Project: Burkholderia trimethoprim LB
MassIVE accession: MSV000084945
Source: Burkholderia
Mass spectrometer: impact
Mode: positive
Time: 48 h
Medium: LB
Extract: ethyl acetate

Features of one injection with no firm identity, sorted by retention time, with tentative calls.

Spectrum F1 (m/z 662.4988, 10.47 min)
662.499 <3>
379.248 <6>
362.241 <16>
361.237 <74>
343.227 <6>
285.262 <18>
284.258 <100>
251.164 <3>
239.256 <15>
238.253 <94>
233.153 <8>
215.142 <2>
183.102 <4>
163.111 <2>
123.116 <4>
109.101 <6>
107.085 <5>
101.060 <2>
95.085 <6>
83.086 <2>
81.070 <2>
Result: Ranked ion formulas (unconfirmed): C39H68NO7+ (score 0.71, explains 82%). The first would be C39H67NO7 as [M+H]+. Under C39H68NO7+: assigned ions: 379.248 C22H35O5+, 361.237 C22H33O4+, 343.227 C22H31O3+, 284.258 C17H34NO2+, 238.253 C16H32N+, 233.153 C15H21O2+, 183.102 C10H15O3+, 123.116 C9H15+, 109.101 C8H13+, 107.085 C8H11+, 95.085 C7H11+.

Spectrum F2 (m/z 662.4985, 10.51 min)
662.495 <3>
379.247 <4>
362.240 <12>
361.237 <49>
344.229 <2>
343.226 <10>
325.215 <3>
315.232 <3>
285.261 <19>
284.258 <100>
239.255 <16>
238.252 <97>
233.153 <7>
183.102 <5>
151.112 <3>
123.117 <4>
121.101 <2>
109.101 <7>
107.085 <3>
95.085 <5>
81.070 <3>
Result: Ranked ion formulas (unconfirmed): C39H68NO7+ (score 0.65, explains 80%). The first would be C39H67NO7 as [M+H]+. Under C39H68NO7+: fragment formulas: 361.237 C22H33O4+, 343.226 C22H31O3+, 284.258 C17H34NO2+, 238.252 C16H32N+, 233.153 C15H21O2+, 183.102 C10H15O3+, 109.101 C8H13+, 95.085 C7H11+.

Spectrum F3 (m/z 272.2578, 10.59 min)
272.258 <35> precursor
227.256 <16>
226.253 <100> C15H32N+ (CH2O2 lost)
97.101 <3>
83.085 <5> C6H11+ (C10H23NO2 lost)
69.070 <2>
Result: [M+H]+ of C16H33NO2; a weak lead is 2-aminohexadecanoic acid, CCCCCCCCCCCCCCC(N)C(=O)O or something close to it. (p = 0.53).
Ranked candidates for C16H33NO2 [M+H]+: 2-aminohexadecanoic acid, CCCCCCCCCCCCCCC(N)C(=O)O (0.53); none of these (0.47)

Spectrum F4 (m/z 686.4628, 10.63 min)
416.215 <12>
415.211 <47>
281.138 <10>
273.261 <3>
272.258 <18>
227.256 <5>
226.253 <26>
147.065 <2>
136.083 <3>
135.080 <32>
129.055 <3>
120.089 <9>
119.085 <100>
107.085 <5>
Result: Fragments with one fitting formula: 135.080 C9H11O+, 119.085 C9H11+.

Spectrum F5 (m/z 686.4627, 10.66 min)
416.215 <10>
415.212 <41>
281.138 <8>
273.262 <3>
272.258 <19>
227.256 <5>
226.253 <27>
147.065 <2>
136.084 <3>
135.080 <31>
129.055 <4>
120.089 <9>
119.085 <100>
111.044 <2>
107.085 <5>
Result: Fragments with one fitting formula: 119.085 C9H11+, 107.085 C8H11+.

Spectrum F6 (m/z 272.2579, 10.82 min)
272.258 <37> precursor
227.256 <19>
226.253 <100> C15H32N+ (CH2O2 lost)
97.101 <4>
83.085 <6> C6H11+ (C10H23NO2 lost)
69.070 <3>
Result: [M+H]+ of C16H33NO2; a weak lead is 2-aminohexadecanoic acid, CCCCCCCCCCCCCCC(N)C(=O)O or something close to it. (p = 0.53).
Ranked candidates for C16H33NO2 [M+H]+: 2-aminohexadecanoic acid, CCCCCCCCCCCCCCC(N)C(=O)O (0.53); none of these (0.47)

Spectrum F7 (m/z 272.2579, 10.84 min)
272.258 <32> precursor
227.256 <16>
226.253 <100> C15H32N+ (CH2O2 lost)
97.101 <5> C7H13+ (C9H21NO2 lost)
83.085 <4>
69.070 <2>
Result: [M+H]+ of C16H33NO2; a weak lead is 2-aminohexadecanoic acid, CCCCCCCCCCCCCCC(N)C(=O)O or something close to it. Class: Carboxylic acids and derivatives. (p = 0.53).
Ranked candidates for C16H33NO2 [M+H]+: 2-aminohexadecanoic acid, CCCCCCCCCCCCCCC(N)C(=O)O (0.53); none of these (0.47)

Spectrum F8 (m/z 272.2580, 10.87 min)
272.259 <31> precursor
227.256 <17>
226.253 <100> C15H32N+ (CH2O2 lost)
97.101 <3>
83.085 <5> C6H11+ (C10H23NO2 lost)
69.070 <2>
Result: [M+H]+ of C16H33NO2; a weak lead is 2-aminohexadecanoic acid, CCCCCCCCCCCCCCC(N)C(=O)O or something close to it. (p = 0.53).
Ranked candidates for C16H33NO2 [M+H]+: 2-aminohexadecanoic acid, CCCCCCCCCCCCCCC(N)C(=O)O (0.53); none of these (0.47)

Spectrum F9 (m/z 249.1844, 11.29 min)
249.185 <9> precursor
176.119 <11> C12H16O+•
162.100 <12>
161.096 <100> C11H13O+ (C5H12O lost)
133.065 <23> C9H9O+ (C7H16O lost)
118.077 <7>
117.069 <4>
Result: C16H25O2+; most likely C16H24O2 as [M+H]+. No structure assigned. (p = 0.89)

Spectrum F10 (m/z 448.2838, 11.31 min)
448.284 <100> precursor
431.277 <17>
430.273 <59> C29H36NO2+ (H2O lost)
241.158 <6> C17H21O+
190.087 <7> C11H12NO2+
188.108 <9> C12H14NO+
174.092 <7> C11H12NO+
171.116 <7>
160.112 <8> C11H14N+
159.117 <9> C12H15+
157.100 <8> C12H13+
151.113 <9> C10H15O+
151.058 <9>
150.055 <97> C8H8NO2+
148.077 <6>
147.117 <9> C11H15+
146.095 <8> C10H12N+
145.100 <13> C11H13+
135.064 <8>
134.060 <87> C8H8NO+
133.101 <11> C10H13+
121.101 <6> C9H13+
120.082 <7>
119.086 <14> C9H11+
118.065 <7> C8H8N+
107.085 <9> C8H11+
106.065 <34> C7H8N+
105.070 <8> C8H9+
Result: Tentative composition C29H38NO3+. (p = 0.69).
Ranked candidates for C29H37NO3 [M+H]+: CC(=O)C=C1C=C(C2CCC3(C)C4CCC5C(C)(C)C(=O)C=CC56CC46CCC23C)C(O)=N1 (0.10); none of these (0.90)

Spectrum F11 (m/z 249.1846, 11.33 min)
249.185 <11> precursor
176.119 <10> C12H16O+•
162.099 <12>
161.096 <100> C11H13O+ (C5H12O lost)
150.067 <5>
133.064 <19> C9H9O+ (C7H16O lost)
118.077 <4>
117.070 <5> C9H9+ (C7H16O2 lost)
Result: C16H25O2+; most likely C16H24O2 as [M+H]+. No structure assigned. (p = 0.89)

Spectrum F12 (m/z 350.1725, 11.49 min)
350.172 <39> precursor
256.153 <7>
162.068 <5>
138.049 <23>
137.055 <6>
136.052 <100> C8H8O2+•
124.112 <49> C8H14N+
123.116 <6> C9H15+
Result: Tentative composition C20H25NNaO3+. This ion alone may not settle the call. (p = 0.69)

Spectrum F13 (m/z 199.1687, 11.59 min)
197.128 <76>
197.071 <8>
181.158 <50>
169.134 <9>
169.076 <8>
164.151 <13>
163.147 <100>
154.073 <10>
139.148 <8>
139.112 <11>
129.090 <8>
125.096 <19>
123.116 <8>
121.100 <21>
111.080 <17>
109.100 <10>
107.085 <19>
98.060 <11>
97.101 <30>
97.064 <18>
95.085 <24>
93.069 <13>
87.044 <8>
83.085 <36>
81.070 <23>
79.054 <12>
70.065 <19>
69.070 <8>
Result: Neutral losses: H2O to 181.158, 2 H2O to 163.147. Fragments with one fitting formula: 169.134 C9H17N2O+, 139.148 C10H19+, 139.112 C9H15O+, 123.116 C9H15+, 109.100 C8H13+, 97.101 C7H13+, 95.085 C7H11+, 87.044 C4H7O2+, 83.085 C6H11+, 81.070 C6H9+, 69.070 C5H9+.

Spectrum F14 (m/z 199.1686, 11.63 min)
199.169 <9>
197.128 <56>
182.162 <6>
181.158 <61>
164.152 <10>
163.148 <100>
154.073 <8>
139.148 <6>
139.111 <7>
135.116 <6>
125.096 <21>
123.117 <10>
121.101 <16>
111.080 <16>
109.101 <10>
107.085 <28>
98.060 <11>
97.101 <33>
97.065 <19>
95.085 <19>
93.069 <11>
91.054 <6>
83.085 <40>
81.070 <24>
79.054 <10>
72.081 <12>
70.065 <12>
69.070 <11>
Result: Neutral losses: H2O to 181.158, 2 H2O to 163.148. Fragments with one fitting formula: 139.148 C10H19+, 123.117 C9H15+, 109.101 C8H13+, 97.101 C7H13+, 97.065 C6H9O+, 95.085 C7H11+, 83.085 C6H11+, 81.070 C6H9+, 69.070 C5H9+.

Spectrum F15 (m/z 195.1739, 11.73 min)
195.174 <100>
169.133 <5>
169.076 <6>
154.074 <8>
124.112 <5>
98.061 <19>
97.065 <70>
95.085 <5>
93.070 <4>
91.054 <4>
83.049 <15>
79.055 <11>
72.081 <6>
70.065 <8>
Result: Fragments with one fitting formula: 124.112 C8H14N+, 95.085 C7H11+, 93.070 C7H9+, 79.055 C6H7+.
